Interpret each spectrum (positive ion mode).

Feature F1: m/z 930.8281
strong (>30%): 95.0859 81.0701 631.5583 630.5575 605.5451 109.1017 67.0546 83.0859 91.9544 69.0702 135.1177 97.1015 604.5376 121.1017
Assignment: Fragments with one fitting formula: 135.1177 C10H15+, 121.1017 C9H13+, 109.1017 C8H13+, 97.1015 C7H13+, 95.0859 C7H11+, 83.0859 C6H11+, 81.0701 C6H9+, 69.0702 C5H9+, 67.0546 C5H7+. Formula: undetermined. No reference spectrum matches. RT = 21.0 min CE 27.5.

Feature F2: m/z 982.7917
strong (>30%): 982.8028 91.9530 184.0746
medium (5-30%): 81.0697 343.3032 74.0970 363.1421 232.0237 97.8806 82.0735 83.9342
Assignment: Fragments with one fitting formula: 81.0697 C6H9+, 74.0970 C4H12N+. Formula: undetermined. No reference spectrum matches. The spectrum may be mixed. RT = 21.0 min CE 27.5.

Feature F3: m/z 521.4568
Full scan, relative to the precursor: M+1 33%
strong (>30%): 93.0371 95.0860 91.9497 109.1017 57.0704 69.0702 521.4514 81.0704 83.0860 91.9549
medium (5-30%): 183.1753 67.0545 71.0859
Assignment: Ion formula probably C33H61O4+. (p = 0.81). RT = 21.0 min CE 27.5.
Annotated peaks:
57.0704 C4H9+
67.0545 C5H7+
69.0702 C5H9+
71.0859 C5H11+
81.0704 C6H9+
83.0860 C6H11+
95.0860 C7H11+
109.1017 C8H13+
183.1753 C12H23O+

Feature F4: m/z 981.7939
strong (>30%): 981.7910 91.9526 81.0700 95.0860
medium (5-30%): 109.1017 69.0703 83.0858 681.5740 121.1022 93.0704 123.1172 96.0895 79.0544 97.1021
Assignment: Ion formula probably C63H106NaO6+. This ion alone may not settle the call. (p = 0.60) The spectrum may be mixed. RT = 21.0 min CE 27.5.
Annotated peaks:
69.0703 C5H9+
79.0544 C6H7+
81.0700 C6H9+
83.0858 C6H11+
93.0704 C7H9+
95.0860 C7H11+
97.1021 C7H13+
109.1017 C8H13+
121.1022 C9H13+
123.1172 C9H15+
981.7910 precursor

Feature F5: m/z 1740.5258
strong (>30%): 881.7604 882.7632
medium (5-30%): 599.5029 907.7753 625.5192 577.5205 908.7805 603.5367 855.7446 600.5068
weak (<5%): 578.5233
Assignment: Ion formula C110H204NaO12+; adduct and structure open. This ion alone may not settle the call. Some main peaks are unassigned, so the spectrum may be mixed. RT = 21.1 min CE 27.5.

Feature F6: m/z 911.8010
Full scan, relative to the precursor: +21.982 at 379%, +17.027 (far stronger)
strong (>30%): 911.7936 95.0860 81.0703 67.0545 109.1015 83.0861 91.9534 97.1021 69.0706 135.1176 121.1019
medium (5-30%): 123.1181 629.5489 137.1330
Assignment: Fragments with one fitting formula: 137.1330 C10H17+, 135.1176 C10H15+, 123.1181 C9H15+, 121.1019 C9H13+, 109.1015 C8H13+, 97.1021 C7H13+, 95.0860 C7H11+, 83.0861 C6H11+, 81.0703 C6H9+, 69.0706 C5H9+, 67.0545 C5H7+. Formula: undetermined. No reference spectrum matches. RT = 21.1 min CE 27.5.

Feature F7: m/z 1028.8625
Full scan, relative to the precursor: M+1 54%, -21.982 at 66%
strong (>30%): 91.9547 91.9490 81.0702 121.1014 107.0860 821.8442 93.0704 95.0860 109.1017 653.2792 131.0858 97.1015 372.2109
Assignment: Ion formula C67H114NO6+; adduct and structure open. Class: Glycerolipids. (p = 1.00). RT = 21.0 min CE 27.5.
Annotated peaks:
81.0702 C6H9+
93.0704 C7H9+
95.0860 C7H11+
97.1015 C7H13+
107.0860 C8H11+
109.1017 C8H13+
121.1014 C9H13+
131.0858 C10H11+
372.2109 C26H28O2+•

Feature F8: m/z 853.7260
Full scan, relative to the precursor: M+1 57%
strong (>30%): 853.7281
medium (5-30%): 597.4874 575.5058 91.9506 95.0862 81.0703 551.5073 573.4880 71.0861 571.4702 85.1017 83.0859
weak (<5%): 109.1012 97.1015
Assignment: Ion C53H98NaO6+, likely [M+Na]+ of C53H98O6; structure open. (p = 0.86). RT = 21.0 min CE 27.5.
Annotated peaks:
71.0861 C5H11+
81.0703 C6H9+
83.0859 C6H11+
85.1017 C6H13+
95.0862 C7H11+
97.1015 C7H13+
109.1012 C8H13+
551.5073 C35H67O4+
571.4702 C35H64NaO4+
597.4874 C37H66NaO4+
853.7281 precursor

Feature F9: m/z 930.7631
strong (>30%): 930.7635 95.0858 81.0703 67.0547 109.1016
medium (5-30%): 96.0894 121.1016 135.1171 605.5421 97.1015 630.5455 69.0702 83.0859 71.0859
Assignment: Ion formula probably C59H102NaO6+. The spectrum may be mixed. RT = 20.9 min CE 27.5.

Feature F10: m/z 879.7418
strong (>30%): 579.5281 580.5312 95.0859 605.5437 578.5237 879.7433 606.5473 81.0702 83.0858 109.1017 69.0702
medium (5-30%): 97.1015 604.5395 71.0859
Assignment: Ion formula C55H100NaO6+; adduct and structure open. Class: Glycerolipids. This scan alone may not settle the call. (p = 0.95) The spectrum may be mixed. RT = 21.0 min CE 27.5.
Annotated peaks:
69.0702 C5H9+
71.0859 C5H11+
81.0702 C6H9+
83.0858 C6H11+
95.0859 C7H11+
97.1015 C7H13+
109.1017 C8H13+
879.7433 precursor

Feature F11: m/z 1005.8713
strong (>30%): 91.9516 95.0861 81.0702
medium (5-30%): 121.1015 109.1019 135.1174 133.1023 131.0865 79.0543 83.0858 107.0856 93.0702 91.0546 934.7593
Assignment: Ion formula probably C65H114NO6+. The selected precursor is its M+1 isotope peak. (p = 0.90). RT = 21.1 min CE 27.5.

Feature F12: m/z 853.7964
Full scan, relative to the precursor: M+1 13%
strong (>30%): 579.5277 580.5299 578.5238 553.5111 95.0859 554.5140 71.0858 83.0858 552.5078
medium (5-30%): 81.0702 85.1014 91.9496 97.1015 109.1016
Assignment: Ion formula probably C52H105N2O6+. This ion alone may not settle the call. (p = 0.90). RT = 21.1 min CE 27.5.
Annotated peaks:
71.0858 C5H11+
81.0702 C6H9+
83.0858 C6H11+
85.1014 C6H13+
95.0859 C7H11+
97.1015 C7H13+
109.1016 C8H13+
554.5140 C34H68NO4+
580.5299 C36H70NO4+

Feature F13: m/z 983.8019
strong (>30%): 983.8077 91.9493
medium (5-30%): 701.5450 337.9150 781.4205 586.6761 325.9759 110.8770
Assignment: Ion formula C63H108NaO6+; adduct and structure open. This scan alone may not settle the call. RT = 21.1 min CE 27.5.

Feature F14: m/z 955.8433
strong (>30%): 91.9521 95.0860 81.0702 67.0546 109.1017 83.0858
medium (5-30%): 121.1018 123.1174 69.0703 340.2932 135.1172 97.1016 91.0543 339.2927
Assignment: Ion formula C60H111N2O6+; adduct and structure open. This ion alone may not settle the call. (p = 0.96). RT = 21.1 min CE 27.5.
Annotated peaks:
67.0546 C5H7+
69.0703 C5H9+
81.0702 C6H9+
83.0858 C6H11+
91.0543 C7H7+
95.0860 C7H11+
97.1016 C7H13+
109.1017 C8H13+
121.1018 C9H13+
123.1174 C9H15+
135.1172 C10H15+

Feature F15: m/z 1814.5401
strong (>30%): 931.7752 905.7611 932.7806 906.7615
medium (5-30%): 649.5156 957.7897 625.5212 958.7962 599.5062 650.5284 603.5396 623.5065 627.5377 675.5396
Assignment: Ion formula probably C118H205O12+. This ion alone may not settle the call. Some main peaks are unassigned, so the spectrum may be mixed. RT = 20.9 min CE 27.5.

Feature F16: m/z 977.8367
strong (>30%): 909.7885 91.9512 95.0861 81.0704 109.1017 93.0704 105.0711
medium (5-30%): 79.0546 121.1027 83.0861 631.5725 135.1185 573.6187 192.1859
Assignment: Ion formula probably C63H110NO6+. The selected precursor is its M+1 isotope peak. (p = 0.80). RT = 21.0 min CE 27.5.

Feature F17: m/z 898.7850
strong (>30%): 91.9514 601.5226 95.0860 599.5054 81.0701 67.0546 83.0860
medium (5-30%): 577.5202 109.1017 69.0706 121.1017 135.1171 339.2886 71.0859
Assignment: Ion formula C57H104NO6+; adduct and structure open. (p = 0.99) The spectrum may be mixed. RT = 21.1 min CE 27.5.
Annotated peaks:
67.0546 C5H7+
69.0706 C5H9+
71.0859 C5H11+
81.0701 C6H9+
83.0860 C6H11+
95.0860 C7H11+
109.1017 C8H13+
121.1017 C9H13+
135.1171 C10H15+
339.2886 C21H39O3+
577.5202 C37H69O4+
599.5054 C39H67O4+
601.5226 C39H69O4+

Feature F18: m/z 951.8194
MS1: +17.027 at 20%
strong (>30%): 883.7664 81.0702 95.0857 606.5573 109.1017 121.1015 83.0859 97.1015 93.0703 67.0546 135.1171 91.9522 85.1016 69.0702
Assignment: Ion formula probably C61H108NO6+. The selected precursor is its M+1 isotope peak. (p = 0.67). RT = 21.0 min CE 27.5.

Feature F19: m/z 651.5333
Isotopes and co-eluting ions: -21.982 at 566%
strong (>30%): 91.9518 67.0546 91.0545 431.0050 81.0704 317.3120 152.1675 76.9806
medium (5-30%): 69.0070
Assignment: Ion formula probably C43H71O4+. Some main peaks are unassigned, so the spectrum may be mixed. RT = 21.0 min CE 27.5.

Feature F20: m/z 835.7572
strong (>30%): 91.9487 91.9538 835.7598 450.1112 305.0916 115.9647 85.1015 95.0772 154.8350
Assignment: Ion formula probably C52H100NO6+. The selected precursor is its M+1 isotope peak. RT = 21.0 min CE 27.5.

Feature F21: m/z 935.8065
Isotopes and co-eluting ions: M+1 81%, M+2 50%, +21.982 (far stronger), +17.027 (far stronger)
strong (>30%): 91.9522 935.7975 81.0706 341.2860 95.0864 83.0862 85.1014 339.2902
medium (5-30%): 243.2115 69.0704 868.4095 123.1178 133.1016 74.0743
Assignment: Fragments with one fitting formula: 133.1016 C10H13+, 123.1178 C9H15+, 95.0864 C7H11+, 85.1014 C6H13+, 83.0862 C6H11+, 81.0706 C6H9+, 69.0704 C5H9+. Formula: undetermined. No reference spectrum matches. RT = 21.0 min CE 27.5.

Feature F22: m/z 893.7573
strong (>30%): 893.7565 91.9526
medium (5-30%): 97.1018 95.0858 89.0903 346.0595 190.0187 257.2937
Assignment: Ion formula C56H102NaO6+; adduct and structure open. This ion alone may not settle the call. RT = 21.1 min CE 27.5.

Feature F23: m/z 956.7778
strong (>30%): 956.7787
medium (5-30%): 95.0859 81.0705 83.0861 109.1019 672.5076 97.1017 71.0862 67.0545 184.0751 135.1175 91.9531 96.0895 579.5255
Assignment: Fragments with one fitting formula: 135.1175 C10H15+, 109.1019 C8H13+, 97.1017 C7H13+, 95.0859 C7H11+, 83.0861 C6H11+, 81.0705 C6H9+, 71.0862 C5H11+, 67.0545 C5H7+. Formula: undetermined. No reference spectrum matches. RT = 21.0 min CE 27.5.

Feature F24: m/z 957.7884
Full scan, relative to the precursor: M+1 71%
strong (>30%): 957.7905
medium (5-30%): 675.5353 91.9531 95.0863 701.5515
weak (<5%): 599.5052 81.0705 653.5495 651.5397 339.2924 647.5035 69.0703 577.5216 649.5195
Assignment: Ion formula probably C61H106NaO6+. RT = 21.0 min CE 27.5.
Annotated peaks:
69.0703 C5H9+
81.0705 C6H9+
95.0863 C7H11+
339.2924 C21H39O3+
651.5397 C43H71O4+
701.5515 C45H74NaO4+
957.7905 precursor

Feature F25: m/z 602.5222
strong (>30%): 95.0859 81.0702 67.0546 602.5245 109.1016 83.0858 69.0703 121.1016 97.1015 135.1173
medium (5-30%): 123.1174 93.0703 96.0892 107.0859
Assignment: Ion formula probably C39H69O4+. RT = 21.1 min CE 27.5.

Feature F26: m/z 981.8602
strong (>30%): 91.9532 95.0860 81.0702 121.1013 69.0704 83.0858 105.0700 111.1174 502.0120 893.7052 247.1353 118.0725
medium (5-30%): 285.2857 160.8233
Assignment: Ion formula C62H113N2O6+; adduct and structure open. This ion alone may not settle the call. (p = 0.95). RT = 21.1 min CE 27.5.
Annotated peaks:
69.0704 C5H9+
81.0702 C6H9+
83.0858 C6H11+
95.0860 C7H11+
105.0700 C8H9+
111.1174 C8H15+
121.1013 C9H13+
247.1353 C15H19O3+

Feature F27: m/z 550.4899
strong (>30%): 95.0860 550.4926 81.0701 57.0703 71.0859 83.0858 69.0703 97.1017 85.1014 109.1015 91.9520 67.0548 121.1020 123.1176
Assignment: Ion formula probably C35H65O4+. RT = 21.1 min CE 27.5.

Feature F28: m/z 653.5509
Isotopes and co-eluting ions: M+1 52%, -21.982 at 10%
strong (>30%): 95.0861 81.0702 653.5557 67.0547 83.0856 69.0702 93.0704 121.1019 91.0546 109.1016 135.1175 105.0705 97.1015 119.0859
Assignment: Ion C43H73O4+, likely [M+H-H2O]+ of C43H74O5; structure open. Class: Glycerolipids. (p = 0.86). RT = 20.9 min CE 27.5.
Annotated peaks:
67.0547 C5H7+
69.0702 C5H9+
81.0702 C6H9+
83.0856 C6H11+
91.0546 C7H7+
93.0704 C7H9+
95.0861 C7H11+
97.1015 C7H13+
105.0705 C8H9+
109.1016 C8H13+
119.0859 C9H11+
121.1019 C9H13+
135.1175 C10H15+
653.5557 precursor

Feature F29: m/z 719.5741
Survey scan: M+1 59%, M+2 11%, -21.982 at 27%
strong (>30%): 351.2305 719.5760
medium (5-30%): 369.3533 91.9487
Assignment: Likely the lipid CE 22:6 (C49H76O2, [M+Na]+). (p = 0.76). RT = 21.2 min CE 27.5.
Annotated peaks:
351.2305 C22H32NaO2+
369.3533 C27H45+
719.5760 precursor

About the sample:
Mass spectrometer: Thermo Q Exactive Orbitrap
Study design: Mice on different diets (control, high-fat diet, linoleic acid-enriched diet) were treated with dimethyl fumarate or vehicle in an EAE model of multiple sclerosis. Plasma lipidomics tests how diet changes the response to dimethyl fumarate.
Run type: pooled QC
Sample: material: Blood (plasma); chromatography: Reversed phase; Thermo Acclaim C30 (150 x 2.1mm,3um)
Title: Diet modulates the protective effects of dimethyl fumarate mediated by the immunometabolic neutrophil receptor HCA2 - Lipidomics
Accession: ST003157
